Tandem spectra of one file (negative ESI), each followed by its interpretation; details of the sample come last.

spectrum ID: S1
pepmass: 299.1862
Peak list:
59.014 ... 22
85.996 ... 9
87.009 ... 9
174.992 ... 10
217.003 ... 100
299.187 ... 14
Best ion formula, uncertain: C16H27O5-. Another ion of the same compound would help confirm this. Some main peaks are unassigned, so the spectrum may be mixed. The spectrum may be mixed. Retention 1690 s. Collision energy 30.

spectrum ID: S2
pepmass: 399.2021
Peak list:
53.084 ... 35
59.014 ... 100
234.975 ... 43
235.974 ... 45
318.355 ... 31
Best ion formula, uncertain: C20H31O8-. Some main peaks are unassigned, so the spectrum may be mixed. The spectrum may be mixed. Retention 1690 s. Collision energy 30.

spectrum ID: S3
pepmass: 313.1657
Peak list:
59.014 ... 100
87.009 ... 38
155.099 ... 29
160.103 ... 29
Fragment formulas: 87.009 C3H3O3-, 59.014 C2H3O2-. Best ion formula, uncertain: C16H25O6-. The spectrum may be mixed. Retention 1691 s. Collision energy 30.

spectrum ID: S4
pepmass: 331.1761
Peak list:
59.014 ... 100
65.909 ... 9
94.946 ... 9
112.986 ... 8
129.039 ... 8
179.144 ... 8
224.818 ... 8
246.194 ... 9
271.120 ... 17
Ion formula C16H27O7-; adduct and structure open. A better scan would help confirm this. The spectrum may be mixed. Retention 1690 s. Collision energy 30.

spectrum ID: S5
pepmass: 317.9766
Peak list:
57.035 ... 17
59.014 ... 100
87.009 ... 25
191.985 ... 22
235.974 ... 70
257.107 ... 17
No formula scored well. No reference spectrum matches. The spectrum may be mixed. Retention 1690 s. Collision energy 30.

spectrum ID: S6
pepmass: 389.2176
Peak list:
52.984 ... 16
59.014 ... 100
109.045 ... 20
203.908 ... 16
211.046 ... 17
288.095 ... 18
Best ion formula, uncertain: C19H33O8-. The spectrum may be mixed. Retention 1690 s. Collision energy 30.

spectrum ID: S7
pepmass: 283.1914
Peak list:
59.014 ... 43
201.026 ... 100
Best ion formula, uncertain: C16H27O4-. The spectrum may be mixed. Retention 1690 s. Collision energy 30.

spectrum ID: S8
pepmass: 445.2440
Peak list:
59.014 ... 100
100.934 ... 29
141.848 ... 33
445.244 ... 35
Best ion formula, uncertain: C22H37O9-. A better scan would help confirm this. The spectrum may be mixed. Retention 1690 s. Collision energy 30.

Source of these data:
Organism or sample type: Caenorhabditis elegans
Acquired on: Thermo Orbitrap ID-X Tribrid
Run details: material: whole worms (day 1 adults); method: negative mode lipidomics, C18; genotype: wild type; time: day 1 adult; medium: NGM plates with OP50, 51 mM NaCl; chromatography: Reversed phase; Thermo Accucore Vanquish C18+ UHPLC (100 x 2.1mm, 1.5um)
Project: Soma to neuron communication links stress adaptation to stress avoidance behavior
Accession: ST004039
